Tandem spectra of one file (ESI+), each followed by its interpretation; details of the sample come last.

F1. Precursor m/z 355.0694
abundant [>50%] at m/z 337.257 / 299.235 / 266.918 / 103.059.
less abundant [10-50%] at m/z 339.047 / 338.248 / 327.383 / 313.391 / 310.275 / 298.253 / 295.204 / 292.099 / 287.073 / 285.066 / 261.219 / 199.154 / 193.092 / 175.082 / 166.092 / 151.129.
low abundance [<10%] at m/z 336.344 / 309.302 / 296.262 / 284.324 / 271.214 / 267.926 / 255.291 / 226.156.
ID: Reads as siloxane background ion. This scan alone may not settle the call. Estimated probability 0.93. It comes off at 2110 s.

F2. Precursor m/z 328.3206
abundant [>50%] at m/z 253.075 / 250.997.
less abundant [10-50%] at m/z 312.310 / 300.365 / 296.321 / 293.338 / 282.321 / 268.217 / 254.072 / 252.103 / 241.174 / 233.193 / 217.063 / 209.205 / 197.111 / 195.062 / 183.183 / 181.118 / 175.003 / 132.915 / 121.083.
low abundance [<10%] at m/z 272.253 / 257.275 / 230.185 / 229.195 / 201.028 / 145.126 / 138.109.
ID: Ion formula probably C20H42NO2+. Some main peaks are unassigned, so the spectrum may be mixed. It comes off at 2132 s.

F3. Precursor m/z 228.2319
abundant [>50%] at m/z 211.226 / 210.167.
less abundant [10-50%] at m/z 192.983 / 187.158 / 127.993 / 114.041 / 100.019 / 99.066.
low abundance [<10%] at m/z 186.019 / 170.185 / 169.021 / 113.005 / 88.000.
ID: Ion formula probably C14H30NO+. This scan alone may not settle the call. Some main peaks are unassigned, so the spectrum may be mixed. It comes off at 2115 s.

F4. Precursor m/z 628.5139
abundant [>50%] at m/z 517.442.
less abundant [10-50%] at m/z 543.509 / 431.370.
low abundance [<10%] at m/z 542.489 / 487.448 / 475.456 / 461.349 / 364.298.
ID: Reads as inorganic or metal-containing ion. This scan alone may not settle the call. Estimated probability 0.78. It comes off at 2109 s.

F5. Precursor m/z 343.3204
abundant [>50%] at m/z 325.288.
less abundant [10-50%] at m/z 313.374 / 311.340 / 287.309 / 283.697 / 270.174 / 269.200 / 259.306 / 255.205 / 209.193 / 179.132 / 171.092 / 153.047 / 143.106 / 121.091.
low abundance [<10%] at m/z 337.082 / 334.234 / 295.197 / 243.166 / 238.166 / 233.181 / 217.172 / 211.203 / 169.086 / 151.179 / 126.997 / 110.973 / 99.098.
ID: Ion formula probably C21H43O3+. This scan alone may not settle the call. Some main peaks are unassigned, so the spectrum may be mixed. It comes off at 2148 s.

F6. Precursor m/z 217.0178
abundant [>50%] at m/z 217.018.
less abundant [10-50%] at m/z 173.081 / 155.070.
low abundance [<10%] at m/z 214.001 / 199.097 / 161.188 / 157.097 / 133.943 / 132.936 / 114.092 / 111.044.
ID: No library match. No formula scored well. Low-mass fragments fit 111.044 C6H7O2+. It comes off at 2139 s.

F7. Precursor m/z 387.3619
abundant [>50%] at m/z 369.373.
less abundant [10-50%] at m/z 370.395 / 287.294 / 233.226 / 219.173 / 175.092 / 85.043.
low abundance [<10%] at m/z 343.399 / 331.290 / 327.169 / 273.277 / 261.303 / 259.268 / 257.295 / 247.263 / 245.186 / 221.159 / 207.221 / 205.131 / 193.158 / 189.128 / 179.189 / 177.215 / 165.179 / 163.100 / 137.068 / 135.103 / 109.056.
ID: The ion is C27H47O+. This scan alone may not settle the call. Some main peaks are unassigned, so the spectrum may be mixed. It comes off at 2118 s.

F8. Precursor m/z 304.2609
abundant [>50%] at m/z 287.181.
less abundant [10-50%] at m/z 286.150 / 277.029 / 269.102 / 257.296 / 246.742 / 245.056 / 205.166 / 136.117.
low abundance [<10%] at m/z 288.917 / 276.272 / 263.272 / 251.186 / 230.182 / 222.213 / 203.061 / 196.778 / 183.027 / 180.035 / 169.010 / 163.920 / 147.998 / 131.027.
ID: Ion formula probably C18H35NNaO+. Another ion of the same compound would help confirm this. Some main peaks are unassigned, so the spectrum may be mixed. It comes off at 2127 s.

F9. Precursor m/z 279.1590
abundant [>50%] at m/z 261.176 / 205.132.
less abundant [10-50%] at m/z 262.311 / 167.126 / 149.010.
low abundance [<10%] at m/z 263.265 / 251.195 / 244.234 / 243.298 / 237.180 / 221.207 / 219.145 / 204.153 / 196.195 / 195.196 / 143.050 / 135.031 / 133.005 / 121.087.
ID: The ion is C16H23O4+. This scan alone may not settle the call. Some main peaks are unassigned, so the spectrum may be mixed. It comes off at 2141 s.

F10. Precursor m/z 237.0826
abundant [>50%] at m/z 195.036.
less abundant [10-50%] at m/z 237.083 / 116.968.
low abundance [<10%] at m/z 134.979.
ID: Likely calcium adduct ion: CaC8H21O3S+. Estimated probability 0.93. It comes off at 2113 s.

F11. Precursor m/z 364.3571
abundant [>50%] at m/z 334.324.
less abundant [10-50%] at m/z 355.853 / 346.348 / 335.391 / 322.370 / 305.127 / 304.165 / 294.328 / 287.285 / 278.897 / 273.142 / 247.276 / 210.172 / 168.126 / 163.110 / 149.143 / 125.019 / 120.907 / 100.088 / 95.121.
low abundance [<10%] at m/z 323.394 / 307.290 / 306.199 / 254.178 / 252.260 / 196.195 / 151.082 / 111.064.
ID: Ion formula probably C24H46NO+. Some main peaks are unassigned, so the spectrum may be mixed. It comes off at 2136 s.

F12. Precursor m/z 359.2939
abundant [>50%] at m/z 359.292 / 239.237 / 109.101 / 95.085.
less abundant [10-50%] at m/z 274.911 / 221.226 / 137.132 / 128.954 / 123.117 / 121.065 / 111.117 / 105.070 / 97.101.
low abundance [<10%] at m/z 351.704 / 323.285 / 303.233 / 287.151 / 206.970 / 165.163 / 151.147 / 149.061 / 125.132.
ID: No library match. Formula candidates: C24H39O2+ 0.83. Under C24H39O2+: fragments: 303.233 C20H31O2+, 239.237 C16H31O+, 221.226 C16H29+, 165.163 C12H21+, 151.147 C11H19+, 137.132 C10H17+, 125.132 C9H17+, 123.117 C9H15+, 121.065 C8H9O+, 111.117 C8H15+, 109.101 C8H13+, 105.070 C8H9+, 97.101 C7H13+, 95.085 C7H11+. It comes off at 2106 s.

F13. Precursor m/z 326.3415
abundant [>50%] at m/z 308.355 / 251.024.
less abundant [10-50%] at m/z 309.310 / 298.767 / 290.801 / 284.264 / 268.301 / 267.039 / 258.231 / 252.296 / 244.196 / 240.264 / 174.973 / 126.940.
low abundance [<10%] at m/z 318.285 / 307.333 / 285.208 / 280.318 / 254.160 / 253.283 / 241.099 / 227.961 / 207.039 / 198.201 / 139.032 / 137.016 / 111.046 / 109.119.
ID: Ion formula probably C21H44NO+. This scan alone may not settle the call. Some main peaks are unassigned, so the spectrum may be mixed. It comes off at 2120 s.

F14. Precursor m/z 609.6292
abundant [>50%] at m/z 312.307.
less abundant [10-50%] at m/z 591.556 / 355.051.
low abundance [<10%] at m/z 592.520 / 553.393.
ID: Reads as siloxane background ion. This scan alone may not settle the call. Estimated probability 0.93. It comes off at 2100 s.

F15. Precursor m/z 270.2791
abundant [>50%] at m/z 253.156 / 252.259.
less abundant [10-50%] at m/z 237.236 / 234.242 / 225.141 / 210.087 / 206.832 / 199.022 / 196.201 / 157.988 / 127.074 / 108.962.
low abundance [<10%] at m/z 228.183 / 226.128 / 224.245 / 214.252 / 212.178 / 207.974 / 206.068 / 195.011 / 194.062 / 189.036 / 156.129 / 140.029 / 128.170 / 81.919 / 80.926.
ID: Ion formula probably C17H36NO+. This scan alone may not settle the call. Some main peaks are unassigned, so the spectrum may be mixed. It comes off at 2131 s.

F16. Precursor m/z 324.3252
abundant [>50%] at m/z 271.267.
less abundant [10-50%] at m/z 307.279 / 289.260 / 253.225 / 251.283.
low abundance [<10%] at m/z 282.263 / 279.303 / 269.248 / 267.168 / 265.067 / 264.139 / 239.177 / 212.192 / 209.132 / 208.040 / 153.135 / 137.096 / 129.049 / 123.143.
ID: The ion is C21H42NO+. This scan alone may not settle the call. Some main peaks are unassigned, so the spectrum may be mixed. It comes off at 2144 s.

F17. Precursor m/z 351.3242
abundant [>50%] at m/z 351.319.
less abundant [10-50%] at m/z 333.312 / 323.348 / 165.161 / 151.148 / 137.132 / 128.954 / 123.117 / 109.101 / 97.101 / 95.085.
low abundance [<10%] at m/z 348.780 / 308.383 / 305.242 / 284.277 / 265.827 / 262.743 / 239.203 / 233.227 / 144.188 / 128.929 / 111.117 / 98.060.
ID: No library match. No formula scored well. Low-mass fragments fit 151.148 C11H19+, 137.132 C10H17+, 123.117 C9H15+, 111.117 C8H15+, 109.101 C8H13+, 98.060 C5H8NO+, 97.101 C7H13+, 95.085 C7H11+. It comes off at 2122 s.

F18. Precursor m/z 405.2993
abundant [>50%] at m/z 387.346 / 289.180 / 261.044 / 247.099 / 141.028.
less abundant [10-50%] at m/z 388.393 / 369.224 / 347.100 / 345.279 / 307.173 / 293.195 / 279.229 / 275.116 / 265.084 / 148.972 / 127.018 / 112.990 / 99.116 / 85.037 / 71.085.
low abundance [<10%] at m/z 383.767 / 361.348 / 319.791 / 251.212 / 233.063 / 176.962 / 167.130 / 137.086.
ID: Ion formula probably C25H41O4+. This scan alone may not settle the call. Some main peaks are unassigned, so the spectrum may be mixed. It comes off at 2106 s.

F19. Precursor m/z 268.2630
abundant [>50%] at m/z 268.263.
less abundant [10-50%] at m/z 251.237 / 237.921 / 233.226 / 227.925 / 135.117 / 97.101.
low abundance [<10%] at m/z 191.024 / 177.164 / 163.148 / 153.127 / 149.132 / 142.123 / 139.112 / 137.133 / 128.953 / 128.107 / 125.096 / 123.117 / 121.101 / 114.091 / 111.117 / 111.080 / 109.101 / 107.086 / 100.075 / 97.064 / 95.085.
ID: Probably FA 17:1 amide, C17H33NO, as [M+H]+. Estimated probability 0.78. It comes off at 2124 s.
Assigned peaks: 268.263 C17H34NO+ (precursor); 251.237 C17H31O+ loss of NH3; 233.226 C17H29+ loss of H2O + NH3; 153.127 C10H17O+; 142.123 C8H16NO+; 139.112 C9H15O+; 137.133 C10H17+; 135.117 C10H15+; 128.107 C7H14NO+; 125.096 C8H13O+; 123.117 C9H15+; 121.101 C9H13+; 114.091 C6H12NO+; 111.117 C8H15+; 111.080 C7H11O+; 109.101 C8H13+; 107.086 C8H11+; 100.075 C5H10NO+; 97.101 C7H13+; 97.064 C6H9O+; 95.085 C7H11+

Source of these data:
Source: Homo sapiens
Acquired on: LTQ Orbitrap Velos
Preparation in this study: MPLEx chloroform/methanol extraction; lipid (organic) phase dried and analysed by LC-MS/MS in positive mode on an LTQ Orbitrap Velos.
Method: lipidomics, positive mode
Treatment: MERS-CoV expressing RFP infection
Material: Calu-3 2B4 cells
Time: 12 hours
Dataset: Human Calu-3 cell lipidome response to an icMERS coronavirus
